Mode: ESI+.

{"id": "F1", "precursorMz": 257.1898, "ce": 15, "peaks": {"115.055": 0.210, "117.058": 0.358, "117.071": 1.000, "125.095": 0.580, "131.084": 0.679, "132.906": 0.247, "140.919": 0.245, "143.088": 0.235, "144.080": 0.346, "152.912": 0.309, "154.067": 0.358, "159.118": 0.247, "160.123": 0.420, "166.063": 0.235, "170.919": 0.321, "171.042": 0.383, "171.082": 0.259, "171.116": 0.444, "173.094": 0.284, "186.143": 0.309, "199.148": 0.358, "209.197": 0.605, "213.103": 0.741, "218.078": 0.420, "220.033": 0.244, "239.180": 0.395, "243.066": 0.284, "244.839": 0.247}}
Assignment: Best ion formula, uncertain: C18H25O+. Much of the strong signal is not assigned to this ion. It comes off at 6.0 min.

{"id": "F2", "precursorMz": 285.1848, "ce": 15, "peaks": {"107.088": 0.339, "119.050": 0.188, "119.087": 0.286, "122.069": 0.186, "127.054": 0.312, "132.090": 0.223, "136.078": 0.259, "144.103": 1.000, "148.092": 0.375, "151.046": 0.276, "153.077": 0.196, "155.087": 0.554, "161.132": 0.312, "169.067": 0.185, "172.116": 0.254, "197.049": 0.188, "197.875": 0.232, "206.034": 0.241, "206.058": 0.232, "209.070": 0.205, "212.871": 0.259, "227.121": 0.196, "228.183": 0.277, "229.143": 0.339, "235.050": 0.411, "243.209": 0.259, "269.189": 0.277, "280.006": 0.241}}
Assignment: Best ion formula, uncertain: C19H25O2+. A better scan would help confirm this. Much of the strong signal is not assigned to this ion. It comes off at 6.1 min.

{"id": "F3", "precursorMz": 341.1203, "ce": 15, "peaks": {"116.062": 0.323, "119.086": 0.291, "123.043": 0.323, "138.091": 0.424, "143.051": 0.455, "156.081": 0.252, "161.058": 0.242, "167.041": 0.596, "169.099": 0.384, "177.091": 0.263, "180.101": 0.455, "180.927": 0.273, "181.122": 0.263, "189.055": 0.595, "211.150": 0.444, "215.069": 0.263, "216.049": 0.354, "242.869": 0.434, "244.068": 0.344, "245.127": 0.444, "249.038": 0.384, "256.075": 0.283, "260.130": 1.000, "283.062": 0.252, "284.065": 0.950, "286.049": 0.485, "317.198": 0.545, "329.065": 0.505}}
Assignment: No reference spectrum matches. No formula scored well. Neutral losses: C6H12O6 to 161.058. By mass alone: 156.081 C11H10N+, 119.086 C9H11+. It comes off at 6.1 min.

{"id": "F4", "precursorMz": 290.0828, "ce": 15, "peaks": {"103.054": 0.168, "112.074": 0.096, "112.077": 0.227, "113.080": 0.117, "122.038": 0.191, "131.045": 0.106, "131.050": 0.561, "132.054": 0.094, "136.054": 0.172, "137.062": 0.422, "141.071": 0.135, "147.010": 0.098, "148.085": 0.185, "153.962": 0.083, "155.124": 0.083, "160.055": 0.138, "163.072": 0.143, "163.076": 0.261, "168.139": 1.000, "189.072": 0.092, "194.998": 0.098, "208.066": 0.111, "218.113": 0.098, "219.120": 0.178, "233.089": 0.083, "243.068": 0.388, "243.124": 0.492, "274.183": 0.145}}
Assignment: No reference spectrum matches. No formula scored well. By mass alone: 141.071 C11H9+, 103.054 C8H7+. It comes off at 6.2 min.

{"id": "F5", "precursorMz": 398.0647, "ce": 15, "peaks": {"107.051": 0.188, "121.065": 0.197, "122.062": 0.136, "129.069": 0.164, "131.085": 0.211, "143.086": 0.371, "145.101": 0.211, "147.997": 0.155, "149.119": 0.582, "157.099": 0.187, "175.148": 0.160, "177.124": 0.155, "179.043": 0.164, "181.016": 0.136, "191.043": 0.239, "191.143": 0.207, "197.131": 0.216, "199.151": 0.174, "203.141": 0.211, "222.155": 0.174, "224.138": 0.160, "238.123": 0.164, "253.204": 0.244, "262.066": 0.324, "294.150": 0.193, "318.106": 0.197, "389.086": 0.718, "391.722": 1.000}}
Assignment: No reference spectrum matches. No formula scored well. By mass alone: 145.101 C11H13+, 143.086 C11H11+. The spectrum may be mixed. It comes off at 6.5 min.

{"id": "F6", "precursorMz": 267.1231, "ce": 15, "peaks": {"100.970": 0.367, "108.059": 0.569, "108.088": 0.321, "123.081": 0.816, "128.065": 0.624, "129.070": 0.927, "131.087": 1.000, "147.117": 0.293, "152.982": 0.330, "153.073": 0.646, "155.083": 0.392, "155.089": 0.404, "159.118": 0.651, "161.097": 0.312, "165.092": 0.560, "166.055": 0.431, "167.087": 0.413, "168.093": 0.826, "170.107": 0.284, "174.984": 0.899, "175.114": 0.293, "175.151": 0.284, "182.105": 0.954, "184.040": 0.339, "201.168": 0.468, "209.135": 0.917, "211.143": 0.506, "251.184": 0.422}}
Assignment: Best ion formula, uncertain: C14H19O5+. A better scan would help confirm this. Much of the strong signal is not assigned to this ion. It comes off at 6.6 min.

{"id": "F7", "precursorMz": 452.2770, "ce": 15, "peaks": {"105.070": [0.391, "C8H9+"], "119.089": 0.277, "130.080": 0.271, "189.239": 0.248, "217.026": 0.263, "227.044": 0.301, "252.113": 0.263, "259.172": 0.316, "259.238": 0.256, "269.121": 0.241, "275.125": [0.391, "C14H20NaO4+ loss of C12H19N"], "275.162": 0.985, "276.167": 1.000, "277.110": 0.323, "277.141": [0.534, "C14H22NaO4+ loss of C12H17N"], "277.169": 0.748, "277.176": [0.621, "C15H26NaO3+ loss of C11H13NO"], "277.182": [0.676, "C17H25O3+ loss of C9H14NNaO"], "277.734": 0.248, "279.158": 0.398, "295.228": [0.474, "C18H31O3+ loss of C8H8NNaO"], "310.363": 0.414, "323.086": 0.421, "361.141": 0.301, "413.269": 0.436, "415.314": 0.271, "435.302": 0.271, "452.280": [0.451, "C26H39NNaO4+ precursor"]}}
Assignment: Best ion formula, uncertain: C26H39NNaO4+. This ion alone may not settle the call. Confidence 0.79. It comes off at 6.8 min.

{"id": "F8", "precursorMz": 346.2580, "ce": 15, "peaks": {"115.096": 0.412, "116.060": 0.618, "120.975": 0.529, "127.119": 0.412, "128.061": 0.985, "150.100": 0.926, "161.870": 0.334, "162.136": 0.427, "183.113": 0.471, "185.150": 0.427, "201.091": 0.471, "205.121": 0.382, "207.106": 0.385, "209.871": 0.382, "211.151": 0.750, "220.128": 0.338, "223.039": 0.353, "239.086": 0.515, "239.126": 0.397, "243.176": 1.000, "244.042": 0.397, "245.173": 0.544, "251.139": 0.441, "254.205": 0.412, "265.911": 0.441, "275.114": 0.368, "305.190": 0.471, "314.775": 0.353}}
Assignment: Best ion formula, uncertain: C18H36NO5+. This ion alone may not settle the call. Much of the strong signal is not assigned to this ion. It comes off at 6.8 min.

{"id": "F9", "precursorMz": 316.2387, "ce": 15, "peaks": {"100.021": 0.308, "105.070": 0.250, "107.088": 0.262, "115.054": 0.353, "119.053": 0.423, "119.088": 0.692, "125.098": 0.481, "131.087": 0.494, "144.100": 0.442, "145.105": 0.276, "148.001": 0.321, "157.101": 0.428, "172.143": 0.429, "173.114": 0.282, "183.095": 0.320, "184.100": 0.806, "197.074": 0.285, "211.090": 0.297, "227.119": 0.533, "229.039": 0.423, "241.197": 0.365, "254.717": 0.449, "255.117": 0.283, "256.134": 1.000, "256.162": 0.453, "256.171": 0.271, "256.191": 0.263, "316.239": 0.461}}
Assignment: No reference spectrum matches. No formula scored well. By mass alone: 157.101 C12H13+, 105.070 C8H9+. It comes off at 6.8 min.

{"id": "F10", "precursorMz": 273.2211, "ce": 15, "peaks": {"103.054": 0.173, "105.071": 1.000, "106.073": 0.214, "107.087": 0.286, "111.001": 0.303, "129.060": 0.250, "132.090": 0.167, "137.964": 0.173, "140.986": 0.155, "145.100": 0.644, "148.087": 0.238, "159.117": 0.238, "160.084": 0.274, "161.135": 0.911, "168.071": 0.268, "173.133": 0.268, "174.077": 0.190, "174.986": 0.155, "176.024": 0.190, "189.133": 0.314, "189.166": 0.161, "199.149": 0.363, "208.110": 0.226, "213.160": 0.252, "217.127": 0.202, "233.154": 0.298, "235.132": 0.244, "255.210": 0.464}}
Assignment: Best ion formula, uncertain: C19H29O+. Much of the strong signal is not assigned to this ion. It comes off at 7.1 min.

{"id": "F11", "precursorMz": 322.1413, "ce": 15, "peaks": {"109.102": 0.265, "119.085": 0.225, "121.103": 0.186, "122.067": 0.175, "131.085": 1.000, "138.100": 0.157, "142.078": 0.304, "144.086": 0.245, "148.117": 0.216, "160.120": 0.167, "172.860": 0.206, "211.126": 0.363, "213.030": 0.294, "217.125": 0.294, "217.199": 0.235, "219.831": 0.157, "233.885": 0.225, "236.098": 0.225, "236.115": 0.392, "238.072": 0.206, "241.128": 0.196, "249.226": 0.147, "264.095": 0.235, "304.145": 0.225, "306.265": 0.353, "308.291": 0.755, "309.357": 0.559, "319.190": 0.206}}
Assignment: Best ion formula, uncertain: C18H19F3NO+. A better scan would help confirm this. Much of the strong signal is not assigned to this ion. It comes off at 7.2 min.

{"id": "F12", "precursorMz": 203.1797, "ce": 15, "peaks": {"105.067": 0.505, "105.071": [0.391, "C8H9+ loss of C7H14"], "107.086": [0.250, "C8H11+ loss of C7H12"], "119.087": 1.000, "124.062": 0.279, "131.086": [0.775, "C10H11+ loss of C5H12"], "133.103": 0.235, "147.116": [0.853, "C11H15+ loss of C4H8"], "149.127": 0.289, "161.132": [0.277, "C12H17+ loss of C3H6"], "162.141": 0.382, "200.235": 0.338, "201.072": 0.221}}
Assignment: Ion formula C15H23+; adduct and structure open. Confidence 0.98. It comes off at 7.5 min.

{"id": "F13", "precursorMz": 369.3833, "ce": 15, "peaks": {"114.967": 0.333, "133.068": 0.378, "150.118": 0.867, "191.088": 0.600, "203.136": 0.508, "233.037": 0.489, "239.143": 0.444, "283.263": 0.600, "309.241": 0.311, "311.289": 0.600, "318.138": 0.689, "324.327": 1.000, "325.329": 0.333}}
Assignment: Best ion formula, uncertain: C23H49N2O+. A better scan would help confirm this. Much of the strong signal is not assigned to this ion. It comes off at 8.7 min.

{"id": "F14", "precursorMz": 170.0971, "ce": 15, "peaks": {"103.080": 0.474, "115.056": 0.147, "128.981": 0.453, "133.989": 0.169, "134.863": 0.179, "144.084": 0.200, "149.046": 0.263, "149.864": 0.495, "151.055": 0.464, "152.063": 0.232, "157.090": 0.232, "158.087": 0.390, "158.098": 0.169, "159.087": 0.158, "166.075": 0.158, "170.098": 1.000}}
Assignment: Best ion formula, uncertain: C12H12N+. A better scan would help confirm this. Much of the strong signal is not assigned to this ion. It comes off at 11.3 min.

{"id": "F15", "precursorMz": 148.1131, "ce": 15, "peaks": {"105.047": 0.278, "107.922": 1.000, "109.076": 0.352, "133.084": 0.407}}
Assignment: Best ion formula, uncertain: C10H14N+. A better scan would help confirm this. Much of the strong signal is not assigned to this ion. The spectrum may be mixed. It comes off at 11.4 min.

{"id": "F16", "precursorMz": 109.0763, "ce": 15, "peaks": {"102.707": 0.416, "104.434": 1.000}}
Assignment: Best ion formula, uncertain: C6H9N2+. Possibly formed in the source. The spectrum may be mixed. It comes off at 11.7 min.

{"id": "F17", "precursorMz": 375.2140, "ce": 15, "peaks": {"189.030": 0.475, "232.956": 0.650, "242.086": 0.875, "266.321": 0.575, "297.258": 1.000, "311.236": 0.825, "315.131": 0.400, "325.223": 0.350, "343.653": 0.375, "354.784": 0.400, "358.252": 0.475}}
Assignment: Best ion formula, uncertain: C20H32NaO5+. Much of the strong signal is not assigned to this ion. It comes off at 13.0 min.

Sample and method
MS platform: Waters SYNAPT G2-S
